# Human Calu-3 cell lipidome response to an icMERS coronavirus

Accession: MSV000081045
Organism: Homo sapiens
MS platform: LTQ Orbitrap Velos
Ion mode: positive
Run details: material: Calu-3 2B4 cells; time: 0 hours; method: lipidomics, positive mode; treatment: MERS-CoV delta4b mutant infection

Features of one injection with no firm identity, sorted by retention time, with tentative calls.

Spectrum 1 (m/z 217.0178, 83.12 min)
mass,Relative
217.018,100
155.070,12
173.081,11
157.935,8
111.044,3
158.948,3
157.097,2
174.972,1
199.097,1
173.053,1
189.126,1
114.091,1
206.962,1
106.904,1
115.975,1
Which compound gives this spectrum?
Neutral losses: C3H6 to 174.972. Fragments with one fitting formula: 111.044 C6H7O2+.

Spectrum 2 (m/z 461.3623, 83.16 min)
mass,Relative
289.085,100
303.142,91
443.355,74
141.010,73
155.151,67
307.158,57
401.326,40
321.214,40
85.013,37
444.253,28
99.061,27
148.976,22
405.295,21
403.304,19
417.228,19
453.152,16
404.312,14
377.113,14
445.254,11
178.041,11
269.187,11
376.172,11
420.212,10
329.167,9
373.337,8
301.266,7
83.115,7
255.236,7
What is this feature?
Tentative composition C29H49O4+. A better scan would help confirm this. Some main peaks are unassigned, so the spectrum may be mixed.

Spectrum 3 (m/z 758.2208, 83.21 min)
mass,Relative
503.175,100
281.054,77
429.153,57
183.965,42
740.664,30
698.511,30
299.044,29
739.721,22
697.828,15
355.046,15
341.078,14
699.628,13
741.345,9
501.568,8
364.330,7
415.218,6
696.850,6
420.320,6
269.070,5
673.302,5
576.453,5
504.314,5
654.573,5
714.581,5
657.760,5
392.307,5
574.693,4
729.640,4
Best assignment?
Likely siloxane background ion. A better scan would help confirm this.

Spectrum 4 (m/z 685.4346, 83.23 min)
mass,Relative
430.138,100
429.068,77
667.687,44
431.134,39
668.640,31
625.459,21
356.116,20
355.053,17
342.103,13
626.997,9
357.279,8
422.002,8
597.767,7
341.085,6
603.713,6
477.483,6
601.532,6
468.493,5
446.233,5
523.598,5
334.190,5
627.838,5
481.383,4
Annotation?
Composition C42H63NaO4P+; not identified further. This ion alone may not settle the call.

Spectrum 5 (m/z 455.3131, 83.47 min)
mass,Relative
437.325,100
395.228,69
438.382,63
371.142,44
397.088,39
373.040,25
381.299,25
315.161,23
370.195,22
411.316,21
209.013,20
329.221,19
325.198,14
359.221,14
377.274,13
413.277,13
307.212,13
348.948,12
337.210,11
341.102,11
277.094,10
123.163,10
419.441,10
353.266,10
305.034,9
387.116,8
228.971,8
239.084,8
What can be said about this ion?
Tentative composition C27H44NaO4+. This ion alone may not settle the call.

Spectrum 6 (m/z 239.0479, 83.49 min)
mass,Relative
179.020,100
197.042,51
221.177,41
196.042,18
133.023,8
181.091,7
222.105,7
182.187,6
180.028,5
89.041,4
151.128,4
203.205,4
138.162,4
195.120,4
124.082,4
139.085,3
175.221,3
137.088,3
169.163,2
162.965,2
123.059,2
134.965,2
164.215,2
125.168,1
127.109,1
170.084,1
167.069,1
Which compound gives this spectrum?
Likely inorganic or metal-containing ion. A better scan would help confirm this.

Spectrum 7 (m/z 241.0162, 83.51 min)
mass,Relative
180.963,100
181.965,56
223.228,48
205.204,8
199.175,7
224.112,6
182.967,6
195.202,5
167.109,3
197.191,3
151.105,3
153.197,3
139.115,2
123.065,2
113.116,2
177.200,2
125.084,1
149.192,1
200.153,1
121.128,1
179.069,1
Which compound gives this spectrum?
Likely inorganic or metal-containing ion.

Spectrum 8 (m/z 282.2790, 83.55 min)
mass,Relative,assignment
282.279,100,C18H36NO+ precursor
247.242,34,C18H31+ (H2O + NH3 lost)
265.253,31,C18H33O+ (NH3 lost)
97.101,12,C7H13+ (C11H23NO lost)
135.117,10,C10H15+ (C8H21NO lost)
149.133,10,C11H17+ (C7H19NO lost)
114.091,10,C6H12NO+ (C12H24 lost)
111.117,10,C8H15+ (C10H21NO lost)
128.107,9,C7H14NO+ (C11H22 lost)
95.085,8,C7H11+ (C11H25NO lost)
109.101,7,C8H13+ (C10H23NO lost)
121.101,7,C9H13+ (C9H23NO lost)
142.123,7,C8H16NO+ (C10H20 lost)
163.148,6,
177.164,6,
100.076,6,C5H10NO+ (C13H26 lost)
123.117,5,C9H15+ (C9H21NO lost)
125.096,4,C8H13O+ (C10H23N lost)
170.154,4,C10H20NO+ (C8H16 lost)
156.138,4,C9H18NO+ (C9H18 lost)
111.080,4,C7H11O+ (C11H25N lost)
139.112,4,C9H15O+ (C9H21N lost)
191.180,4,
153.127,4,C10H17O+ (C8H19N lost)
184.170,4,C11H22NO+ (C7H14 lost)
212.201,3,C13H26NO+ (C5H10 lost)
97.065,3,C6H9O+ (C12H27N lost)
125.132,3,C9H17+ (C9H19NO lost)
What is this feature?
A weak lead: FA 18:1 amide, C18H35NO, [M+H]+.

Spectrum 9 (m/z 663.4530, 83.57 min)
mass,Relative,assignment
495.266,100,C30H40O4P+ (C12H24 lost)
551.329,73,C34H48O4P+ (C8H16 lost)
607.391,19,C38H56O4P+ (C4H8 lost)
439.203,13,C26H32O4P+
663.453,2,C42H64O4P+ precursor
Annotation?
[M+H]+ of C42H63O4P; best candidate, uncertain: Tris(2,4-di-tert-butylphenyl)phosphate, CC(C)(C)c1ccc(OP(=O)(Oc2ccc(C(C)(C)C)cc2C(C)(C)C)Oc2ccc(C(C)(C)C)cc2C(C)(C)C)c(C(C)(C)C)c1. Likely class: Organic phosphoric acids and derivatives.
Ranked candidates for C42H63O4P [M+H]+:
- Tris(2,4-di-tert-butylphenyl)phosphate, CC(C)(C)c1ccc(OP(=O)(Oc2ccc(C(C)(C)C)cc2C(C)(C)C)Oc2ccc(C(C)(C)C)cc2C(C)(C)C)c(C(C)(C)C)c1 0.54
- tris(3,5-ditert-butylphenyl) phosphate, CC(C)(C)c1cc(OP(=O)(Oc2cc(C(C)(C)C)cc(C(C)(C)C)c2)Oc2cc(C(C)(C)C)cc(C(C)(C)C)c2)cc(C(C)(C)C)c1 0.04
- other 0.42

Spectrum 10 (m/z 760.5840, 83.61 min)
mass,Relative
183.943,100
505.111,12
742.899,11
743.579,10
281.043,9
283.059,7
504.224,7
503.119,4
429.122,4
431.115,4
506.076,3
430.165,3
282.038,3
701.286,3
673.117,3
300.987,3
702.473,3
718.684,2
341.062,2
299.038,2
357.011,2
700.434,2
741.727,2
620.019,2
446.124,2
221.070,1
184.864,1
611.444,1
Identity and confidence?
Tentative composition C42H83NO8P+. Some main peaks are unassigned, so the spectrum may be mixed.

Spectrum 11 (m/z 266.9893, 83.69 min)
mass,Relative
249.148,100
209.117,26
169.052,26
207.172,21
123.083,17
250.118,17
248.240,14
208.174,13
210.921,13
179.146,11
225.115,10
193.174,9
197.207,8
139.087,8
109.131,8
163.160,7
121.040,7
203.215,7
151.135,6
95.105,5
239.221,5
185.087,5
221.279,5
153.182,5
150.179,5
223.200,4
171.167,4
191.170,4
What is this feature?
Likely inorganic or metal-containing ion. A better scan would help confirm this.

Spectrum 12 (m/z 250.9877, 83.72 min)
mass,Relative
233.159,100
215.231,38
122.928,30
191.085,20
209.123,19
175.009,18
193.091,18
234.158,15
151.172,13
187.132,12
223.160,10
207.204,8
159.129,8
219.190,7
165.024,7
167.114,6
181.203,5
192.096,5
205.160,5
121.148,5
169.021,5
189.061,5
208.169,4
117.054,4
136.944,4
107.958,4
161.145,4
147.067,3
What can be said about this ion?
Likely inorganic or metal-containing ion. A better scan would help confirm this.

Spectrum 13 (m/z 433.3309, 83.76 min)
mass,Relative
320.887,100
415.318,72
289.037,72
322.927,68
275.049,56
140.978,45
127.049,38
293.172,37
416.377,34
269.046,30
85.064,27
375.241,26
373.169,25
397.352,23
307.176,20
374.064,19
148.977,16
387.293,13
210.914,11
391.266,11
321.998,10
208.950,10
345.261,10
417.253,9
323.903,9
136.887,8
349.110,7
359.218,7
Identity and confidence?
Tentative composition C27H45O4+. Some main peaks are unassigned, so the spectrum may be mixed.

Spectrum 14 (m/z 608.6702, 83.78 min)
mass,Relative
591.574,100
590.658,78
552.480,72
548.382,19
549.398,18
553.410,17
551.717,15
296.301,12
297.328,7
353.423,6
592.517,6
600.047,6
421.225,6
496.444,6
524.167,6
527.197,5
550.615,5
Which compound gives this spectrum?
Tentative composition C41H86NO+.

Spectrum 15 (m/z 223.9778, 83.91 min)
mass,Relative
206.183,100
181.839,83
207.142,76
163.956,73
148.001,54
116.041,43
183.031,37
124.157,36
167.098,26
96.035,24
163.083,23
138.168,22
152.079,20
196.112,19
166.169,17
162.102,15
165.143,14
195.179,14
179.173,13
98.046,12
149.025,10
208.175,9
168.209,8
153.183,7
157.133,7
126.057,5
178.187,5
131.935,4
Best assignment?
Neutral losses: C2H4O2 to 163.956.

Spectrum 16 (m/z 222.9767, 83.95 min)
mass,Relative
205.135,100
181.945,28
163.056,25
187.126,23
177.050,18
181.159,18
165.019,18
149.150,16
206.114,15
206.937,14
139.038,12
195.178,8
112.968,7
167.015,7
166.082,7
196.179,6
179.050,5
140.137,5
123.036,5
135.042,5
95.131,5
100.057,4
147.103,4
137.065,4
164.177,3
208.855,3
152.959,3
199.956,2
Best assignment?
Likely inorganic or metal-containing ion. A better scan would help confirm this.

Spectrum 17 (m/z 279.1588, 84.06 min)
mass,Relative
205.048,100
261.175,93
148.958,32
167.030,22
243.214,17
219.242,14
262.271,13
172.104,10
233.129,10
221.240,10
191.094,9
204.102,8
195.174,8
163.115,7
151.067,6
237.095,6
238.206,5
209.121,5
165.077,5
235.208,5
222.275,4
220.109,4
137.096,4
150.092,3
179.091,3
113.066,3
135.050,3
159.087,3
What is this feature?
Composition C16H23O4+; not identified further. A better scan would help confirm this. Some main peaks are unassigned, so the spectrum may be mixed.

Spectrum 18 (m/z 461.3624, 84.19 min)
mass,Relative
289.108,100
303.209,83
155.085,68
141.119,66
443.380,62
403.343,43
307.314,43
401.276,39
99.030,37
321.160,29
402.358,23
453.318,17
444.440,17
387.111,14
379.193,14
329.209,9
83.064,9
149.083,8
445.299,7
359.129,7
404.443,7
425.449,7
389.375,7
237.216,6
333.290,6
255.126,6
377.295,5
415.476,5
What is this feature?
Tentative composition C29H49O4+. A better scan would help confirm this. Some main peaks are unassigned, so the spectrum may be mixed.

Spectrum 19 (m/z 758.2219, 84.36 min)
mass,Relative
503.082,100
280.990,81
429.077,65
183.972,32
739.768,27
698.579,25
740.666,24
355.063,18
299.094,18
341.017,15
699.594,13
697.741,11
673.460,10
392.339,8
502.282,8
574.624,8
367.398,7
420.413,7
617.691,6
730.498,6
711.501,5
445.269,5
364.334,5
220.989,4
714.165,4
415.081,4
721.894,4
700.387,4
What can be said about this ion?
Likely siloxane background ion. A better scan would help confirm this.
